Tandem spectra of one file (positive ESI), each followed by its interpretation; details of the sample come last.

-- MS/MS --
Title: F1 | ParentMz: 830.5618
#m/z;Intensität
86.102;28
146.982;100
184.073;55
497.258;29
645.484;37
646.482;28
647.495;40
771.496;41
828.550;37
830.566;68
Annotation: Best ion formula, uncertain: C48H81NO8P+. RT 8.6 min.

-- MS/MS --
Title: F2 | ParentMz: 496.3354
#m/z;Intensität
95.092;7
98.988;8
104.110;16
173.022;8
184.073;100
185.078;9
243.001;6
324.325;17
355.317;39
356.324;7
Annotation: The ion is C24H51NO7P+. A better scan would help confirm this. (p = 0.97). RT 7.5 min.

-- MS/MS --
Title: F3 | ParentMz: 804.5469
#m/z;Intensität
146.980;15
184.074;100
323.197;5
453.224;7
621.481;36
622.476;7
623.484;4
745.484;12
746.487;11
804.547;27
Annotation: Likely the lipid PC 38:7 (C46H78NO8P, [M+H]+). (p = 0.89). RT 8.0 min.
Peaks:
  m/z 746.487 C43H71O8P+•
  m/z 804.547 C46H79NO8P+ (precursor)

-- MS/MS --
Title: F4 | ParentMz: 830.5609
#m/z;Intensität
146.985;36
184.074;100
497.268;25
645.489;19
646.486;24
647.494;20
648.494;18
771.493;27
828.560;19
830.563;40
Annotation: Ion C48H81NO8P+, likely [M]+ of C48H81NO8P; structure open. (p = 0.70). RT 8.6 min.
Peaks:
  m/z 146.985 C4H4O4P+
  m/z 497.268 C26H42O7P+
  m/z 645.489 C43H65O4+ (loss of C5H16NO4P)
  m/z 647.494 C42H65NO4+•

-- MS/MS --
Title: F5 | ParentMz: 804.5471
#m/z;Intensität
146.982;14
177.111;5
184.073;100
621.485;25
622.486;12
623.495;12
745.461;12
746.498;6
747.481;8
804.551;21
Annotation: Likely the lipid PC 38:7 (C46H78NO8P, [M+H]+). (p = 0.86). RT 9.8 min.
Peaks:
  m/z 621.485 C34H70O7P+ (loss of C12H9NO)
  m/z 804.551 C46H79NO8P+ (precursor)

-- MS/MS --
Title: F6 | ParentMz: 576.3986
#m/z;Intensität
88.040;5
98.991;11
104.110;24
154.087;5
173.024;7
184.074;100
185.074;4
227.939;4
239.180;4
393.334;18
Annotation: Ion C30H59NO7P+, likely [M+H]+ of C30H58NO7P; structure open. (p = 0.77). RT 7.6 min.
Peaks:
  m/z 88.040 C3H6NO2+
  m/z 154.087 C8H12NO2+
  m/z 239.180 C18H23+

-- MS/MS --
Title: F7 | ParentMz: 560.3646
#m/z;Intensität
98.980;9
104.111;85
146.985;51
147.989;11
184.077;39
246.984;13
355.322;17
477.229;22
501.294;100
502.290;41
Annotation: The ion is C27H56NNaO7P+. RT 7.6 min.

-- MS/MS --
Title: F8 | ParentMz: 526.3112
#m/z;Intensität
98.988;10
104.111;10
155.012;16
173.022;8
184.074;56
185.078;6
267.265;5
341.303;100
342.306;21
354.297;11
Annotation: Best ion formula, uncertain: C24H49NO9P+. A better scan would help confirm this. RT 7.9 min.

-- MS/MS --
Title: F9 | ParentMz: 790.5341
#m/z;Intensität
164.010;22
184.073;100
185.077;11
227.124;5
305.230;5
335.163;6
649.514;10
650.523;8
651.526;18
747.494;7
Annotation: Best ion formula, uncertain: C45H77NO8P+. A better scan would help confirm this. (p = 0.84). RT 9.9 min.
Peaks:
  m/z 164.010 C4H7NO4P+
  m/z 335.163 C15H28O6P+

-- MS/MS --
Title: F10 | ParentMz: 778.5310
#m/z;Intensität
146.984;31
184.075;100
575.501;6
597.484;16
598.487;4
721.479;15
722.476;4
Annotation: Ion C44H77NO8P+, likely [M+H]+ of C44H76NO8P; structure open. (p = 0.90). RT 8.8 min.
Peaks:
  m/z 146.984 C4H4O4P+
  m/z 722.476 C40H69NO8P+ (loss of C4H8)

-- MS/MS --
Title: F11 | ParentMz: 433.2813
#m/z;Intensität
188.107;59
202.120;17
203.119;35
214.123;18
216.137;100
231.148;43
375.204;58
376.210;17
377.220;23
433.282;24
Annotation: The ion is C28H37N2O2+. A better scan would help confirm this. RT 9.1 min.

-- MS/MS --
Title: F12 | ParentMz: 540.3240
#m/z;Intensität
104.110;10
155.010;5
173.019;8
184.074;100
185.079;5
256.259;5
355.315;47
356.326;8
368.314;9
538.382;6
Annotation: Tentatively the lipid LPS 19:0 (C25H50NO9P, [M+H]+). A better scan would help confirm this. (p = 0.53). RT 7.7 min.
Peaks:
  m/z 155.010 C3H8O5P+

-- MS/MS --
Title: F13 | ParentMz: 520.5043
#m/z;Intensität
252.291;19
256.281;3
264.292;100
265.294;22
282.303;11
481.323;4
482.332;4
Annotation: The ion is C34H66NO2+. A better scan would help confirm this. Some main peaks are unassigned, so the spectrum may be mixed. RT 11.9 min.

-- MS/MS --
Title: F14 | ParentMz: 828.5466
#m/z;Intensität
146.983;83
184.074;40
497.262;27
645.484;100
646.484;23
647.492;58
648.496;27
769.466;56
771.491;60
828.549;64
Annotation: Tentatively the lipid PC 38:6 (C46H80NO8P, [M+Na]+). A better scan would help confirm this. (p = 0.61). RT 8.7 min.
Peaks:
  m/z 645.484 C34H71NaO7P+ (loss of C12H9NO)
  m/z 828.549 C46H80NNaO8P+ (precursor)

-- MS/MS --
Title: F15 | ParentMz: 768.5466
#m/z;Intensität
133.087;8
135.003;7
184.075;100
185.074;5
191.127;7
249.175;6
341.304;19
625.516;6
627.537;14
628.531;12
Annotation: Ion C43H79NO8P+, likely [M+H]+ of C43H78NO8P; structure open. (p = 0.97). RT 9.0 min.
Peaks:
  m/z 625.516 C34H74O7P+ (loss of C9H5NO)
  m/z 627.537 C41H71O4+ (loss of C2H8NO4P)
  m/z 628.531 C40H70NO4+ (loss of C3H9O4P)

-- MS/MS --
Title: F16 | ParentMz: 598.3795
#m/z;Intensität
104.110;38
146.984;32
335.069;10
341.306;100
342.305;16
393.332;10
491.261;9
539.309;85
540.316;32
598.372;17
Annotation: Likely the lipid LPC 22:2 (C30H58NO7P, [M+Na]+). RT 7.5 min.

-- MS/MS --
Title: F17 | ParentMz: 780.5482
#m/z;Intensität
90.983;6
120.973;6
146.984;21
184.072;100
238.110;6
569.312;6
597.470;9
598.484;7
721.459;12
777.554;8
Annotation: The ion is C44H79NO8P+. RT 11.2 min.

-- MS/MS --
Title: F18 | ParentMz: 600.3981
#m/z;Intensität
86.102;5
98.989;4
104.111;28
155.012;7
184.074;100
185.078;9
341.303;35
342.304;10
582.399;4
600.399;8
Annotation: Likely the lipid LPC 24:4 (C32H58NO7P, [M+H]+). A better scan would help confirm this. (p = 0.78). RT 7.3 min.

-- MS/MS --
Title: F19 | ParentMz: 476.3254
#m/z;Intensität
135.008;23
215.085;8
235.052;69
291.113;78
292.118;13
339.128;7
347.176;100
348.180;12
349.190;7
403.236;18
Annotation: Best ion formula, uncertain: C28H47NO3P+. RT 9.7 min.

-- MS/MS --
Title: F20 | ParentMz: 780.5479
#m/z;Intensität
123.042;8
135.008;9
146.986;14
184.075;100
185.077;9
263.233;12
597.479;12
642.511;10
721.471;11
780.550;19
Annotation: The ion is C44H79NO8P+. RT 11.8 min.

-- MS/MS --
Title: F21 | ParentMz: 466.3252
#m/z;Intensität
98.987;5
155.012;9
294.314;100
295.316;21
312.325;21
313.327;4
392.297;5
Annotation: The ion is C23H49NO6P+. A better scan would help confirm this. RT 7.3 min.

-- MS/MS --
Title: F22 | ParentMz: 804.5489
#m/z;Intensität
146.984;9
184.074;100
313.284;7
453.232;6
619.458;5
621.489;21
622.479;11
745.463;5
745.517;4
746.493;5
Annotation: Likely the lipid PC 38:7 (C46H78NO8P, [M+H]+). A better scan would help confirm this. (p = 0.88). RT 7.9 min.
Peaks:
  m/z 146.984 C4H4O4P+
  m/z 621.489 C41H65O4+ (loss of C5H14NO4P)
  m/z 745.517 C44H74O7P+ (loss of C2H5NO)

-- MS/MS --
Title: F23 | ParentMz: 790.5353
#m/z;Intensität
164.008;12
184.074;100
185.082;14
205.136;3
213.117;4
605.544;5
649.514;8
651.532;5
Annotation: Best ion formula, uncertain: C45H77NO8P+. (p = 0.71). RT 9.4 min.
Peaks:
  m/z 185.082 C9H13O4+

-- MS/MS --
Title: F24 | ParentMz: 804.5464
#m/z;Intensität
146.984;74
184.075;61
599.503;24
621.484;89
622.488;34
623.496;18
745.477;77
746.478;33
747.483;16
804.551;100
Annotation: The ion is C44H80NNaO8P+. (p = 0.98). RT 8.9 min.
Peaks:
  m/z 146.984 C4H4O4P+
  m/z 745.477 C41H71NaO8P+ (loss of C3H9N)
  m/z 804.551 C44H80NNaO8P+ (precursor)

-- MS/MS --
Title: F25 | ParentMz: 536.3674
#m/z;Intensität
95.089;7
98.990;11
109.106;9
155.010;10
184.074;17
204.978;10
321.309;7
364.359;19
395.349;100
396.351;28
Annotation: Best ion formula, uncertain: C27H55NO7P+. A better scan would help confirm this. RT 7.9 min.

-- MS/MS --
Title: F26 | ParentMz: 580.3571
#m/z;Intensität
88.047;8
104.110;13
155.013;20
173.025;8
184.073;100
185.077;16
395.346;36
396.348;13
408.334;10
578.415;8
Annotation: Tentatively the lipid LPS 22:1 (C28H54NO9P, [M+H]+). (p = 0.54). RT 8.2 min.

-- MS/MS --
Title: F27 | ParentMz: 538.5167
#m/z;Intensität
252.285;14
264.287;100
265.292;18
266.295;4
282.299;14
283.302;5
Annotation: Best ion formula, uncertain: C34H68NO3+. A better scan would help confirm this. Some main peaks are unassigned, so the spectrum may be mixed. RT 11.9 min.

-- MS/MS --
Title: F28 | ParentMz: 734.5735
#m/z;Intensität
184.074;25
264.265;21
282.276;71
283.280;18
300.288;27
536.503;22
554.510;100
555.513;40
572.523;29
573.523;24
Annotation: The ion is C40H80NO10+. A better scan would help confirm this. RT 9.8 min.

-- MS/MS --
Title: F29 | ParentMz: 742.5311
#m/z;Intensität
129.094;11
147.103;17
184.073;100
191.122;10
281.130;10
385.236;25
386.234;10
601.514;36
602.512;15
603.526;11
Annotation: Best ion formula, uncertain: C41H77NO8P+. Likely class: Glycerophospholipids. (p = 0.80). RT 9.1 min.
Peaks:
  m/z 147.103 C7H15O3+
  m/z 281.130 C15H22O3P+
  m/z 385.236 C17H38O7P+
  m/z 386.234 C23H32NO4+

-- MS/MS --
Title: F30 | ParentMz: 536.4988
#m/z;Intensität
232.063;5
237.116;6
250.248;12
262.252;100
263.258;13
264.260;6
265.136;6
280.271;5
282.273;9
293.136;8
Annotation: Best ion formula, uncertain: C34H66NO3+. A better scan would help confirm this. RT 11.0 min.

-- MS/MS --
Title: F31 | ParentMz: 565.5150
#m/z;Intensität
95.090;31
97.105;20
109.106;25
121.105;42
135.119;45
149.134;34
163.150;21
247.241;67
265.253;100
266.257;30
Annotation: Best ion formula, uncertain: C36H69O4+. A better scan would help confirm this. Some main peaks are unassigned, so the spectrum may be mixed. RT 8.9 min.

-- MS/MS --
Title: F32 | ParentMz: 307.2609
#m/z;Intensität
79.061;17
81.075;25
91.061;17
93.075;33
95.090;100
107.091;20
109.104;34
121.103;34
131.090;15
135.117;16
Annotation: Ion C20H35O2+, likely [M+H]+ of C20H34O2; structure open. Some main peaks are unassigned, so the spectrum may be mixed. RT 8.5 min.

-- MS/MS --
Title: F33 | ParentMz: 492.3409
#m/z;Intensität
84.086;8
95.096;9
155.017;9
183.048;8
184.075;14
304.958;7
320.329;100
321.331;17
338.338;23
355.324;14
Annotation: Best ion formula, uncertain: C25H51NO6P+. RT 7.5 min.

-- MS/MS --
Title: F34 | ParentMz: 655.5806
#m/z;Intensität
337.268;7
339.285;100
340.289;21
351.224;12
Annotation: Best ion formula, uncertain: C38H80NaO6+. A better scan would help confirm this. RT 8.6 min.

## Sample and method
Source: Mus musculus
Acquired on: maXis 4G
Preparation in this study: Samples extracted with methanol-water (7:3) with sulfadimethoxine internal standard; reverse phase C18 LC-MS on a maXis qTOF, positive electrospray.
Extract: methanol-water (7:3)
Treatment: PLT bile acid gavage
Material: colon
Dataset: Bile acids gavage experiment
